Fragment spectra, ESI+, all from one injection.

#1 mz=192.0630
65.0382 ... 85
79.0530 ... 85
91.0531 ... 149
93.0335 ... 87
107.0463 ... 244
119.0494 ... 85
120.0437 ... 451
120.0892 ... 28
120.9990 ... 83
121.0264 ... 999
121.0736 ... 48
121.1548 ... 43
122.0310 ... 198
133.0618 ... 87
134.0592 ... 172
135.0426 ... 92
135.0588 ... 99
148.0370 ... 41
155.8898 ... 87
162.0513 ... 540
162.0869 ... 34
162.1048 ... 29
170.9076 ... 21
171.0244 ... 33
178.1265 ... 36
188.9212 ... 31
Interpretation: Tentative composition C10H10NO3+. This scan alone may not settle the call. Retention 10.9 min.
Ranked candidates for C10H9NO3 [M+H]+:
0.09 4-[5-(hydroxymethyl)-1,3-oxazol-2-yl]phenol, OCc1cnc(-c2ccc(O)cc2)o1
0.04 N-(4-oxaldehydoylphenyl)acetamide, CC(=O)Nc1ccc(C(=O)C=O)cc1
0.87 other
Annotated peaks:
m/z 65.0382 C5H5+
m/z 79.0530 C6H7+
m/z 91.0531 C7H7+
m/z 93.0335 C6H5O+ (C4H5NO2 lost)
m/z 120.0437 C7H6NO+ (C3H4O2 lost)
m/z 121.0264 C7H5O2+ (C3H5NO lost)
m/z 134.0592 C8H8NO+ (C2H2O2 lost)
m/z 135.0426 C8H7O2+ (C2H3NO lost)
m/z 148.0370 C8H6NO2+ (C2H4O lost)

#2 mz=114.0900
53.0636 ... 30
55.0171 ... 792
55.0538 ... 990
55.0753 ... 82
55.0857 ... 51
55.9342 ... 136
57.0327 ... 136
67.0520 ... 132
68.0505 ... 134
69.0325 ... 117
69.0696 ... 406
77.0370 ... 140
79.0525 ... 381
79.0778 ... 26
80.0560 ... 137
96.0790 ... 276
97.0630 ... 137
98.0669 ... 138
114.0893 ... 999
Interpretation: Tentatively Caprolactam, OC1=NCCCCC1 (C6H11NO, [M+H]+). Retention 6.0 min.
Ranked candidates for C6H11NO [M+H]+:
0.69 Caprolactam, OC1=NCCCCC1
0.07 Cyclohexanone oxime, ON=C1CCCCC1
0.24 other
Annotated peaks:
m/z 55.0171 C3H3O+ (C3H9N lost)
m/z 55.0538 C4H7+ (C2H5NO lost)
m/z 57.0327 C3H5O+ (C3H7N lost)
m/z 69.0325 C4H5O+ (C2H7N lost)
m/z 69.0696 C5H9+ (CH3NO lost)
m/z 79.0525 C6H7+ (H2O + NH3 lost)
m/z 96.0790 C6H10N+ (H2O lost)
m/z 97.0630 C6H9O+ (NH3 lost)
m/z 114.0893 C6H12NO+ precursor

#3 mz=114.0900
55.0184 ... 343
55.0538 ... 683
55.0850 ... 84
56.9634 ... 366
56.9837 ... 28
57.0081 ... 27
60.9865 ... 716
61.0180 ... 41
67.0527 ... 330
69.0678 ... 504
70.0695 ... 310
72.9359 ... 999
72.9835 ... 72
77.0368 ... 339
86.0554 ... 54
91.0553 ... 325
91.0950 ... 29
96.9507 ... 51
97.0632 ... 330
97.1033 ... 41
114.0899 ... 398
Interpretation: Tentative composition C6H12NO+. Much of the strong signal is not assigned to this ion. Retention 8.2 min.

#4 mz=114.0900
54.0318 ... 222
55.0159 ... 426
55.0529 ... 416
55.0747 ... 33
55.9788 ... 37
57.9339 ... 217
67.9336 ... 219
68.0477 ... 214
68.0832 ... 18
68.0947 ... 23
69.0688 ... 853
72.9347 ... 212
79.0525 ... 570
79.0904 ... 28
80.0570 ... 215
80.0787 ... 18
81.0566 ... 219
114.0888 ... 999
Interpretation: Losses from the precursor: H2O + NH3 to 79.0525, CH3NO to 69.0688, C2H6O to 68.0477, C3H9N to 55.0159. Low-mass fragments fit 69.0688 C5H9+, 55.0529 C4H7+. Retention 6.4 min.

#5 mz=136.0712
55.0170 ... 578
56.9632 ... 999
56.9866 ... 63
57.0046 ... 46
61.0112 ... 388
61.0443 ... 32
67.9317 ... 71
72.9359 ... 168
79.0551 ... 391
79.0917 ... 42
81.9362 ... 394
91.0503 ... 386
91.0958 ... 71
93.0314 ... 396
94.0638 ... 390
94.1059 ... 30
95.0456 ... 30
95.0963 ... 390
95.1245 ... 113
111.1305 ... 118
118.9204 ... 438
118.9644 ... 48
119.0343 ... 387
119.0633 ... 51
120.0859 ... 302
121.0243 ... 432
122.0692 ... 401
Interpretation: Losses from the precursor: CH3NO to 91.0503. Low-mass fragments fit 94.0638 C6H8N+, 55.0170 C3H3O+. Retention 6.2 min.

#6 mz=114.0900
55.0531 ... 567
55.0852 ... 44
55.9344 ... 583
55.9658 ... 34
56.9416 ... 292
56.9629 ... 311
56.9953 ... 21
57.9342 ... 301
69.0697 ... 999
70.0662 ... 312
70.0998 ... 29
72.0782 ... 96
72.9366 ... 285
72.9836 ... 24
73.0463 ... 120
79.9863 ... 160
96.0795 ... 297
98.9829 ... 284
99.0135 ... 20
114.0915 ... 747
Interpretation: C6H12NO+; most likely C6H11NO as [M+H]+. No structure assigned. Retention 10.0 min.

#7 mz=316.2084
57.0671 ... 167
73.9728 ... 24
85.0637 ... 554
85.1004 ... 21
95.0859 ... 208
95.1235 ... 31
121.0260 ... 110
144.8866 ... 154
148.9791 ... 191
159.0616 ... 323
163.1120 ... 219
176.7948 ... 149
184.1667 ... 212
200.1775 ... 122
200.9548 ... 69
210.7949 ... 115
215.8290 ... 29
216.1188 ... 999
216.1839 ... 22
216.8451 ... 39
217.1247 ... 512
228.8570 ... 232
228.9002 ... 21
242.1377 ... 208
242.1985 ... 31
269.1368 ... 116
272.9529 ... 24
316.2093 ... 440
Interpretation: Tentative composition C16H30NO5+. Much of the strong signal is not assigned to this ion. Retention 9.1 min.

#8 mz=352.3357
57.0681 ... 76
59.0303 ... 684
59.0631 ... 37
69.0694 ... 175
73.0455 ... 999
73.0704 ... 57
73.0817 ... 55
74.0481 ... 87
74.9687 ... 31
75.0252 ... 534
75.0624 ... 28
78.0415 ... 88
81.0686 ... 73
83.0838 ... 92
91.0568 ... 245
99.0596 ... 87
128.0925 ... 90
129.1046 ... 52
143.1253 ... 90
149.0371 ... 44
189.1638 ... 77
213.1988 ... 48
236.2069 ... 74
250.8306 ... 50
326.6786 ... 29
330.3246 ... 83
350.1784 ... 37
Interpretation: Low-mass fragments fit 83.0838 C6H11+, 81.0686 C6H9+, 69.0694 C5H9+. Retention 10.5 min.

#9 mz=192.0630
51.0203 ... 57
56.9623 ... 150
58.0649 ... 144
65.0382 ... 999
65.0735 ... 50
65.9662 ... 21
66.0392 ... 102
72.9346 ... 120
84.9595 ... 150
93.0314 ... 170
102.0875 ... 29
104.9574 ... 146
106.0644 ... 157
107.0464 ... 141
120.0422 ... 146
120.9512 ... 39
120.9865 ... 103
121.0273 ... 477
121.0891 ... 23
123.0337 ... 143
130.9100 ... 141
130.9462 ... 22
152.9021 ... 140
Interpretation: Tentative composition C10H10NO3+. This scan alone may not settle the call. Retention 10.2 min.

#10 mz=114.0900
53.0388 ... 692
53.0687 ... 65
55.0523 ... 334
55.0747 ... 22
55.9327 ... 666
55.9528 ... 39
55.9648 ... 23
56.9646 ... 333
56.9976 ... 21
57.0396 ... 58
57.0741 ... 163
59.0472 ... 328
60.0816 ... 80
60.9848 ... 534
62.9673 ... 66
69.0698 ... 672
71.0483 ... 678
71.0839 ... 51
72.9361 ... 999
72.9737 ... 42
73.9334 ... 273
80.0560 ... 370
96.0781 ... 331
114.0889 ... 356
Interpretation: Tentative composition C6H12NO+. Much of the strong signal is not assigned to this ion. Retention 7.2 min.

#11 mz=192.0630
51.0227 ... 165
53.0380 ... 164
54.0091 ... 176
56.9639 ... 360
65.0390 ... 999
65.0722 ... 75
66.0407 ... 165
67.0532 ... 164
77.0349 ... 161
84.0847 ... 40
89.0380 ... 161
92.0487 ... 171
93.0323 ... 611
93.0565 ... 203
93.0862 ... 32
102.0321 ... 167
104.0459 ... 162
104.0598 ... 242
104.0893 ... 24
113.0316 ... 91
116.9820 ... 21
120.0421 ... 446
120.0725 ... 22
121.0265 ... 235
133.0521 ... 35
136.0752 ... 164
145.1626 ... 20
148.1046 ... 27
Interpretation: C10H10NO3+; most likely C10H9NO3 as [M+H]+. No structure assigned. This scan alone may not settle the call. Retention 7.1 min.
Annotated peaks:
m/z 51.0227 C4H3+
m/z 53.0380 C4H5+
m/z 65.0390 C5H5+
m/z 67.0532 C5H7+
m/z 89.0380 C7H5+
m/z 92.0487 C6H6N+
m/z 93.0323 C6H5O+ (C4H5NO2 lost)
m/z 93.0565 C6H7N+•
m/z 102.0321 C7H4N+ (C3H6O3 lost)
m/z 121.0265 C7H5O2+ (C3H5NO lost)
m/z 136.0752 C8H10NO+ (C2O2 lost)

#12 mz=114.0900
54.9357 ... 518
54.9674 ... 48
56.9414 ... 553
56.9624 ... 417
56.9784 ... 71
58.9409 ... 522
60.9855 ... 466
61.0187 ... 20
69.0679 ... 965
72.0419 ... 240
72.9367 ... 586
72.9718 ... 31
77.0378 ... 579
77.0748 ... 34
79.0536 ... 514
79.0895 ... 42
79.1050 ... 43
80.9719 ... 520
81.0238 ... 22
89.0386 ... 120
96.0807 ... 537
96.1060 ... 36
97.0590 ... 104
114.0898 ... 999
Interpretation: C6H12NO+; most likely C6H11NO as [M+H]+. No structure assigned. Much of the strong signal is not assigned to this ion. Retention 11.1 min.

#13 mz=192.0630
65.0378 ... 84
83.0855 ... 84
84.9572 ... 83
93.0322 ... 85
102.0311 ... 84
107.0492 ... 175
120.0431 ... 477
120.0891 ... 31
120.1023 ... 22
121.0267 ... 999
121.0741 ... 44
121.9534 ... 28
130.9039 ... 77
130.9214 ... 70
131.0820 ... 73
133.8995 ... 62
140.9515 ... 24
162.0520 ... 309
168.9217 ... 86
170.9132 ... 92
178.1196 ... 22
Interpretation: Tentative composition C10H10NO3+. Retention 6.3 min.
Annotated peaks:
m/z 65.0378 C5H5+
m/z 93.0322 C6H5O+ (C4H5NO2 lost)
m/z 107.0492 C7H7O+ (C3H3NO2 lost)
m/z 120.0431 C7H6NO+ (C3H4O2 lost)
m/z 121.0267 C7H5O2+ (C3H5NO lost)

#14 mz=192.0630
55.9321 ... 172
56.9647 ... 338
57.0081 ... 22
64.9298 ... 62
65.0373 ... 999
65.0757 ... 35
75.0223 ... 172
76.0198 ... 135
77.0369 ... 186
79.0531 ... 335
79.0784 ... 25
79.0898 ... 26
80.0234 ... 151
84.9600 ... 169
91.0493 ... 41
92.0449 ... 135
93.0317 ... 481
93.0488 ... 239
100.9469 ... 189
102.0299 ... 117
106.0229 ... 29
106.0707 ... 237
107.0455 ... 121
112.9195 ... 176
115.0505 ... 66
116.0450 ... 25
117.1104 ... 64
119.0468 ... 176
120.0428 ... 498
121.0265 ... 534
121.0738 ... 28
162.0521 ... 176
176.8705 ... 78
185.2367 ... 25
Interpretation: Tentative composition C10H10NO3+. Retention 9.4 min.
Annotated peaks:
m/z 65.0373 C5H5+
m/z 77.0369 C6H5+
m/z 79.0531 C6H7+
m/z 93.0317 C6H5O+ (C4H5NO2 lost)
m/z 120.0428 C7H6NO+ (C3H4O2 lost)
m/z 121.0265 C7H5O2+ (C3H5NO lost)

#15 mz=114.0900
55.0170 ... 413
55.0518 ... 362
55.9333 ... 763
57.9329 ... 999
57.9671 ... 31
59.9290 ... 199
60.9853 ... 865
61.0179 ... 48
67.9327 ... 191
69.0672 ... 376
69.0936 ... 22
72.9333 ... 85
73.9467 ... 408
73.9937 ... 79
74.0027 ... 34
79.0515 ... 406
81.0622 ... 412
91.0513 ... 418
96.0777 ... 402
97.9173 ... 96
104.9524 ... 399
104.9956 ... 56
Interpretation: Tentative composition C6H12NO+. Much of the strong signal is not assigned to this ion. Retention 9.0 min.

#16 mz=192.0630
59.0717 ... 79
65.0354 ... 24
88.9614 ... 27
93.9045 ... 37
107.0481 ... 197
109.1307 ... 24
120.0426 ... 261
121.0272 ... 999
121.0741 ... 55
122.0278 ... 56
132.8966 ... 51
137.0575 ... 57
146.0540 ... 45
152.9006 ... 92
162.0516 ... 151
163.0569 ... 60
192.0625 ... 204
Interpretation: Tentative composition C10H10NO3+. Retention 7.9 min.
Annotated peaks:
m/z 107.0481 C7H7O+ (C3H3NO2 lost)
m/z 120.0426 C7H6NO+ (C3H4O2 lost)
m/z 121.0272 C7H5O2+ (C3H5NO lost)
m/z 137.0575 C8H9O2+ (C2HNO lost)
m/z 192.0625 C10H10NO3+ precursor

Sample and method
Organism or sample type: Brachypodium distachyon
Instrument: 6520 Quadrupole Time-of-Flight LC/MS
Study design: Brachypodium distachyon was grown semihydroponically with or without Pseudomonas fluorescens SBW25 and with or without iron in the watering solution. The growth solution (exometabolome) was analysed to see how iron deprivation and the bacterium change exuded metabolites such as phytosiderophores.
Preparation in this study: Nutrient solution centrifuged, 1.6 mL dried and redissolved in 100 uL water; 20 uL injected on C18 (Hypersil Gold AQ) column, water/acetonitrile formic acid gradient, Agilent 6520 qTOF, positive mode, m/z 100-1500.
Strain: Bd21 and SBW25
Material: plant growth solution
Project: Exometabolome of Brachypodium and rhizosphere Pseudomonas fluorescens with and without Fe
